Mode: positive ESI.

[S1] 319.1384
strong (>30%): 70.065 [C4H8N+] 72.081 [C4H10N+] 84.081 [C5H10N+] 86.097 [C5H12N+] 104.053 130.067 175.090 188.071 [C11H10NO2+] 189.123 203.085
medium (5-30%): 110.071 [C5H8N3+] 116.071 [C5H10NO2+] 120.081 285.086
Call: Tentatively Asn-Trp, NC(=O)CC(N)C(=O)NC(Cc1c[nH]c2ccccc12)C(=O)O or a related isomer (C15H18N4O4, [M+H]+). Likely class: Carboxylic acids and derivatives. Observed at 1.5 min.
Candidates for C15H18N4O4 [M+H]+, with the chance of each: 68% Asn-Trp, NC(=O)CC(N)C(=O)NC(Cc1c[nH]c2ccccc12)C(=O)O | 32% none of these

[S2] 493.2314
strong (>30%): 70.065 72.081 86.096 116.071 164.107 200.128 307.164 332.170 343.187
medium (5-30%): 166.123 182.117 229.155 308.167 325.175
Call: Low-mass fragments fit 166.123 C10H16NO+, 116.071 C5H10NO2+, 86.096 C5H12N+, 72.081 C4H10N+, 70.065 C4H8N+. No confident formula. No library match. Observed at 1.5 min.

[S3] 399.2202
strong (>30%): 70.065 [C4H8N+] 72.081 [C4H10N+] 86.096 [C5H12N+] 110.071 [C5H8N3+] 116.071 [C5H10NO2+] 156.077 [C6H10N3O2+] 167.081 [C8H11N2O2+] 185.092 [C8H13N2O3+] 187.108 [C8H15N2O3+] 266.150 [C13H20N3O3+]
medium (5-30%): 84.081 [C5H10N+] 157.097 [C7H13N2O2+] 215.139 [C10H19N2O3+] 284.160 [C13H22N3O4+]
Call: Tentative composition C18H31N4O6+. Observed at 1.6 min.

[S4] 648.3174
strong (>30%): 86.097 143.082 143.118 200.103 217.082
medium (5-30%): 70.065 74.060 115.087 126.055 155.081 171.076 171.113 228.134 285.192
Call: Low-mass fragments fit 171.076 C7H11N2O3+, 143.082 C6H11N2O2+, 115.087 C5H11N2O+, 86.097 C5H12N+, 74.060 C3H8NO+, 70.065 C4H8N+. No confident formula. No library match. Observed at 1.5 min.

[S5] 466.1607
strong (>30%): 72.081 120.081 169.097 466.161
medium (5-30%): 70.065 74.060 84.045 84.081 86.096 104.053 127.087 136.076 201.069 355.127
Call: Formula candidates: C24H24N3O7+ 0.60. If right, neutral C24H23N3O7, [M+H]+. Under C24H24N3O7+: peaks explained: 355.127 C19H19N2O5+, 201.069 C16H9+, 169.097 C8H13N2O2+, 136.076 C8H10NO+, 127.087 C6H11N2O+, 86.096 C5H12N+, 84.081 C5H10N+, 84.045 C4H6NO+, 74.060 C3H8NO+, 72.081 C4H10N+, 70.065 C4H8N+. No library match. Observed at 1.4 min.

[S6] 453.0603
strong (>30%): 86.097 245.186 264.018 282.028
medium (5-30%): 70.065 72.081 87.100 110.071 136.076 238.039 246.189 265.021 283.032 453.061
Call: Low-mass fragments fit 136.076 C8H10NO+, 86.097 C5H12N+, 72.081 C4H10N+, 70.065 C4H8N+. Formula candidates: C18H17N2O10S+ 0.13. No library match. Observed at 1.6 min.

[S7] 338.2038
strong (>30%): 70.065 [C4H8N+] 72.081 [C4H10N+] 84.081 [C5H10N+] 86.097 [C5H12N+] 110.071 [C5H8N3+] 120.081 338.205 [precursor]
medium (5-30%): 121.084 129.102 [C6H13N2O+] 136.076 [C8H10NO+] 167.070 [C9H11O3+] 234.124 239.136 [C10H20N2NaO3+] 280.154
Call: Ion C15H29N3NaO4+, likely [M+Na]+ of C15H29N3O4; structure open. This scan alone may not settle the call. Observed at 1.7 min.

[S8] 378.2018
strong (>30%): 70.065 [C4H8N+] 72.081 [C4H10N+] 86.097 [C5H12N+] 104.053 116.071 [C5H10NO2+] 120.081 136.076 [C8H10NO+] 263.139 [C14H19N2O3+] 279.134 [C14H19N2O4+]
medium (5-30%): 74.060 [C3H8NO+] 84.044 [C4H6NO+] 84.081 [C5H10N+] 110.071 [C5H8N3+] 246.112 [C14H16NO3+]
Call: Tentatively Tyr-Val-Pro, CC(C)C(NC(=O)C(N)Cc1ccc(O)cc1)C(=O)N1CCCC1C(=O)O or a related isomer (C19H27N3O5, [M+H]+). Likely class: Carboxylic acids and derivatives. This scan alone may not settle the call. Observed at 1.6 min.
Candidates for C19H27N3O5 [M+H]+, with the chance of each: 25% Val-Tyr-Pro, CC(C)C(N)C(=O)NC(Cc1ccc(O)cc1)C(=O)N1CCCC1C(=O)O | 18% Tyr-Val-Pro, CC(C)C(NC(=O)C(N)Cc1ccc(O)cc1)C(=O)N1CCCC1C(=O)O | 57% none of these

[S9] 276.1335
strong (>30%): 188.071 [C11H10NO2+] 205.097 [C11H13N2O2+]
medium (5-30%): 86.097 [C5H12N+] 99.055 [C4H7N2O+] 132.081 [C9H10N+] 146.060 [C9H8NO+] 189.074 206.100 230.140 276.134 [precursor]
weak (<5%): 72.081 [C4H10N+] 88.039 [C3H6NO2+] 116.071 [C5H10NO2+] 130.065
Call: [M+H]+ of C14H17N3O3; probably Alanyl-tryptophan, CC(N)C(=O)NC(Cc1c[nH]c2ccccc12)C(=O)O or a near isomer. Likely class: Carboxylic acids and derivatives. Observed at 1.6 min.
Candidates for C14H17N3O3 [M+H]+, with the chance of each: 73% Alanyl-tryptophan, CC(N)C(=O)NC(Cc1c[nH]c2ccccc12)C(=O)O | 27% none of these

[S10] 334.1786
strong (>30%): 86.096 [C5H12N+] 104.053 [C4H10NS+] 172.115 [C9H18NS+] 217.137 [C10H21N2OS+]
medium (5-30%): 56.050 [C3H6N+] 70.065 [C4H8N+] 72.081 [C4H10N+] 84.081 [C5H10N+] 120.081 169.134 [C9H17N2O+] 203.139 [C9H19N2O3+] 218.140 245.131 [C11H21N2O2S+]
weak (<5%): 61.011 [C2H5S+]
Call: Tentatively Met-Leu-Ala, CSCCC(N)C(=O)NC(CC(C)C)C(=O)NC(C)C(=O)O or a related isomer (C14H27N3O4S, [M+H]+). Observed at 1.5 min.
Candidates for C14H27N3O4S [M+H]+, with the chance of each: 14% Met-Leu-Ala, CSCCC(N)C(=O)NC(CC(C)C)C(=O)NC(C)C(=O)O | 9% Met-Ile-Ala, CCC(C)C(NC(=O)C(N)CCSC)C(=O)NC(C)C(=O)O | 77% none of these

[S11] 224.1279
strong (>30%): 93.070 [C7H9+] 165.055 [C9H9O3+] 224.128 [precursor]
medium (5-30%): 58.066 [C3H8N+] 79.054 [C6H7+] 84.081 [C5H10N+] 86.097 [C5H12N+] 120.081 121.065 [C8H9O+] 155.975 170.060 177.956 179.070 [C10H11O3+] 200.973
Call: Tentative composition C12H18NO3+. Observed at 1.4 min.

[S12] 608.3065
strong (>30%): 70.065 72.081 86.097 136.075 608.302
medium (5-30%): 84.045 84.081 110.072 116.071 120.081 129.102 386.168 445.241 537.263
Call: Low-mass fragments fit 129.102 C6H13N2O+, 116.071 C5H10NO2+, 86.097 C5H12N+, 84.081 C5H10N+, 84.045 C4H6NO+, 72.081 C4H10N+, 70.065 C4H8N+. No confident formula. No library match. Observed at 1.7 min.

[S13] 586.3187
strong (>30%): 70.065 [C4H8N+] 86.097 [C5H12N+] 157.134 [C8H17N2O+] 187.108 [C8H15N2O3+]
medium (5-30%): 116.071 [C5H10NO2+] 129.102 [C6H13N2O+] 185.128 [C9H17N2O2+] 213.123 [C10H17N2O3+] 216.098 230.138 [C11H20NO4+] 267.098 268.165 [C13H22N3O3+] 309.179 310.176
Call: Ion C25H44N7O9+, likely [M+H]+ of C25H43N7O9; structure open. Likely class: Polypeptides. Observed at 1.6 min.

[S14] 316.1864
strong (>30%): 70.065 [C4H8N+] 86.096 [C5H12N+] 116.071 [C5H10NO2+] 173.128 [C8H17N2O2+]
medium (5-30%): 72.081 [C4H10N+] 84.044 [C4H6NO+] 84.081 [C5H10N+] 110.071 [C5H8N3+] 129.102 [C6H13N2O+] 149.060 [C9H9O2+] 157.097 [C7H13N2O2+] 199.180 [C11H23N2O+] 201.123 [C9H17N2O3+] 227.176 [C12H23N2O2+]
Call: Tentatively Ser-Leu-Pro, CC(C)CC(NC(=O)C(N)CO)C(=O)N1CCCC1C(=O)O or a related isomer (C14H25N3O5, [M+H]+). Likely class: Carboxylic acids and derivatives. Observed at 1.5 min.
Candidates for C14H25N3O5 [M+H]+, with the chance of each: 17% Ser-Ile-Pro, CCC(C)C(NC(=O)C(N)CO)C(=O)N1CCCC1C(=O)O | 5% Ser-Leu-Pro, CC(C)CC(NC(=O)C(N)CO)C(=O)N1CCCC1C(=O)O | 5% Ile-Ser-Pro, CCC(C)C(N)C(=O)NC(CO)C(=O)N1CCCC1C(=O)O | 73% none of these

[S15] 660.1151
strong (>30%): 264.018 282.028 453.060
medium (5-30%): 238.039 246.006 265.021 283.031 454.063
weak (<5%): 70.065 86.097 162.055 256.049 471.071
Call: Formula candidates: C25H30N3O14S2+ 0.24. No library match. Observed at 1.6 min.

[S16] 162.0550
strong (>30%): 162.055 [precursor]
medium (5-30%): 134.060 [C8H8NO+] 139.982 144.044 [C9H6NO+]
weak (<5%): 80.945 84.960 105.034 [C7H5O+] 113.964 116.049 [C8H6N+] 116.966 135.064 142.020 148.039 [C8H6NO2+] 151.025
Call: Ion C9H8NO2+, likely [M+H]+ of C9H7NO2; structure open. Observed at 1.5 min.
Candidates for C9H7NO2 [M+H]+, with the chance of each: 13% 2,4-Quinolinediol, Oc1cc(O)c2ccccc2n1 | 4% 2,3-dihydroisoquinoline-1,4-dione, O=C1CNC(=O)c2ccccc21 | 3% quinoline-2,6-diol, Oc1ccc2nc(O)ccc2c1 | 3% 1,2-dihydroisoquinoline-3,4-dione, O=C1NCc2ccccc2C1=O | 77% none of these

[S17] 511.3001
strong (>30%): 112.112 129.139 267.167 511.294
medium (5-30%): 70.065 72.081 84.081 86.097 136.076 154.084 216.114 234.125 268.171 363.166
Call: Low-mass fragments fit 129.139 C7H17N2+, 112.112 C7H14N+, 86.097 C5H12N+, 84.081 C5H10N+, 72.081 C4H10N+, 70.065 C4H8N+. Formula candidates: C26H43N2O8+ 0.28. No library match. Observed at 1.5 min.

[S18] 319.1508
strong (>30%): 173.128 277.129 [C13H17N4O3+] 302.124 [C14H16N5O3+] 319.151 [precursor]
medium (5-30%): 86.096 [C5H12N+] 174.132 188.071 [C11H10NO2+] 201.123 231.076 [C12H11N2O3+] 233.140 [C12H17N4O+] 259.119 [C13H15N4O2+] 278.132 284.114 [C14H14N5O2+] 303.127
Call: Tentative composition C14H19N6O3+. This scan alone may not settle the call. Observed at 1.6 min.

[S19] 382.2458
strong (>30%): 110.071 [C5H8N3+] 223.155 [C11H19N4O+] 251.150 [C12H19N4O2+]
medium (5-30%): 70.065 [C4H8N+] 86.097 [C5H12N+] 111.075 120.081 138.066 [C6H8N3O+] 178.134 [C10H16N3+] 224.159 252.153 382.249 [precursor]
weak (<5%): 245.186 [C12H25N2O3+] 282.142
Call: Tentatively CCC(C)C(NC(=O)C(Cc1cnc[nH]1)NC(=O)C(N)CC(C)C)C(=O)O or a related isomer (C18H31N5O4, [M+H]+). Likely class: Polypeptides. Observed at 1.6 min.

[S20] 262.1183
strong (>30%): 104.053 132.081 [C9H10N+] 188.071 [C11H10NO2+]
medium (5-30%): 56.050 [C3H6N+] 85.040 [C3H5N2O+] 86.097 [C5H12N+] 130.065 [C9H8N+] 146.060 [C9H8NO+] 187.087 [C11H11N2O+] 189.074 205.097 [C11H13N2O2+] 216.113 [C12H14N3O+] 244.108 [C13H14N3O2+] 262.119 [precursor]
Call: [M+H]+ of C13H15N3O3; probably Glycyl-tryptophan, NCC(=O)NC(Cc1c[nH]c2ccccc12)C(=O)O or a near isomer. Likely class: Carboxylic acids and derivatives. Observed at 1.5 min.
Candidates for C13H15N3O3 [M+H]+, with the chance of each: 72% Glycyl-tryptophan, NCC(=O)NC(Cc1c[nH]c2ccccc12)C(=O)O | 28% none of these

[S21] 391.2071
strong (>30%): 86.097 [C5H12N+] 110.071 116.071 [C5H10NO2+] 149.023 [C8H5O3+] 230.139 [C11H20NO4+] 307.164 [C16H23N2O4+] 355.186 [C17H27N2O6+]
medium (5-30%): 72.081 [C4H10N+] 156.077 164.107 [C10H14NO+] 229.155 [C11H21N2O3+] 308.168 356.190 373.197 [C17H29N2O7+]
Call: Ion C17H31N2O8+, likely [M+H]+ of C17H30N2O8; structure open. Likely class: Carboxylic acids and derivatives. This scan alone may not settle the call. Observed at 1.5 min.
Candidates for C17H30N2O8 [M+H]+, with the chance of each: 13% CC(C)CC(NCC(=O)C(O)C(O)C(O)CO)C(=O)N1CCCC1C(=O)O (in silico) | 87% none of these

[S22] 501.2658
strong (>30%): 70.065 [C4H8N+] 86.097 [C5H12N+] 110.071 [C5H8N3+] 239.114
medium (5-30%): 72.081 [C4H10N+] 116.071 [C5H10NO2+] 129.102 [C6H13N2O+] 166.098 [C8H12N3O+] 173.128 [C8H17N2O2+] 183.149 [C10H19N2O+] 212.104 [C9H14N3O3+] 243.134 263.138 [C14H19N2O3+] 281.124
Call: Tentative composition C21H37N6O8+. This ion alone may not settle the call. Observed at 1.5 min.

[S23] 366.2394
strong (>30%): 120.081 236.128 [C13H18NO3+] 366.239 [precursor]
medium (5-30%): 72.081 [C4H10N+] 86.096 [C5H12N+] 100.076 [C5H10NO+] 114.091 [C6H12NO+] 129.102 [C6H13N2O+] 137.060 [C8H9O2+] 155.043 179.070 [C10H11O3+] 219.150 [C13H19N2O+] 237.131 268.126
Call: Ion C19H32N3O4+, likely [M+H]+ of C19H31N3O4; structure open. Observed at 1.6 min.
Candidates for C19H31N3O4 [M+H]+, with the chance of each: 13% COc1cc(CCC(=O)NCCCNCCCCNC(C)=O)ccc1O (in silico) | 4% COc1cc(CCC(=O)NCCCCNCCCNC(C)=O)ccc1O (in silico) | 83% none of these

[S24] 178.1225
strong (>30%): 119.049 [C8H7O+ (piece *CC(=O)c1ccccc1)] 178.123 [precursor]
medium (5-30%): 58.066 [C3H8N+ dimethyliminium] 91.054 [C7H7+]
weak (<5%): 55.935 59.073 88.021 120.052 128.951 135.946 145.038 146.961 147.044 153.956
Call: Likely trimethyl(phenacyl)azanium, C[N+](C)(C)CC(=O)c1ccccc1 (C11H16NO, [M]+). Observed at 1.6 min.
Candidates for C11H16NO [M]+, with the chance of each: 75% trimethyl(phenacyl)azanium, C[N+](C)(C)CC(=O)c1ccccc1 | 25% none of these

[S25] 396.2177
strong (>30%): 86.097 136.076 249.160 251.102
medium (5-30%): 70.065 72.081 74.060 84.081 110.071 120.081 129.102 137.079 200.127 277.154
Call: Low-mass fragments fit 86.097 C5H12N+, 84.081 C5H10N+, 74.060 C3H8NO+, 72.081 C4H10N+, 70.065 C4H8N+. No confident formula. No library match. Observed at 1.5 min.

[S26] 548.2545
strong (>30%): 86.097 [C5H12N+] 217.082 [C8H13N2O5+] 245.077 [C9H13N2O6+]
medium (5-30%): 70.066 [C4H8N+] 72.081 [C4H10N+] 74.060 [C3H8NO+] 81.034 [C5H5O+] 84.044 [C4H6NO+] 102.055 [C4H8NO2+] 181.061 [C8H9N2O3+] 187.108 [C8H15N2O3+] 191.103 [C7H15N2O4+] 215.140 [C10H19N2O3+] 358.161 [C15H24N3O7+]
Call: Ion C22H38N5O11+, likely [M+H]+ of C22H37N5O11; structure open. Observed at 1.4 min.

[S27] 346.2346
strong (>30%): 86.097 [C5H12N+] 199.180 [C11H23N2O+]
medium (5-30%): 70.065 [C4H8N+] 72.081 [C4H10N+] 87.100 140.068 215.139 [C10H19N2O3+] 227.176 [C12H23N2O2+]
weak (<5%): 116.071 120.066 129.102 200.184 233.149 328.223
Call: Tentatively Leu-Leu-Thr, CC(C)CC(N)C(=O)NC(CC(C)C)C(=O)NC(C(=O)O)C(C)O or a related isomer (C16H31N3O5, [M+H]+). Likely class: Polypeptides. Observed at 1.6 min.

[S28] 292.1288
strong (>30%): 188.070 [C11H10NO2+] 205.097 [C11H13N2O2+]
medium (5-30%): 60.045 [C2H6NO+] 70.065 [C4H8N+] 86.096 [C5H12N+] 115.050 [C4H7N2O2+] 130.065 [C9H8N+] 132.081 [C9H10N+] 146.060 [C9H8NO+] 159.092 [C10H11N2+] 189.074 206.101 246.124 [C13H16N3O2+] 292.128 [precursor]
Call: [M+H]+ of C14H17N3O4; probably NC(CO)C(=O)NC(Cc1c[nH]c2ccccc12)C(=O)O or a near isomer. Likely class: Carboxylic acids and derivatives. Observed at 1.5 min.
Candidates for C14H17N3O4 [M+H]+, with the chance of each: 73% NC(CO)C(=O)NC(Cc1c[nH]c2ccccc12)C(=O)O | 27% none of these

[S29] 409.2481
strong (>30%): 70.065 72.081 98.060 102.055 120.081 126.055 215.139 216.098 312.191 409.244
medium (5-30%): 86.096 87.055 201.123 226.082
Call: Low-mass fragments fit 102.055 C4H8NO2+, 87.055 C3H7N2O+, 86.096 C5H12N+, 72.081 C4H10N+, 70.065 C4H8N+. No confident formula. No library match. Observed at 1.4 min.

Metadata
Organism or sample type: Mus musculus
MS platform: Q Exactive
Material: feces
Method: C18 UHPLC, Q Exactive, positive mode
Strain: C57BL/6N
Data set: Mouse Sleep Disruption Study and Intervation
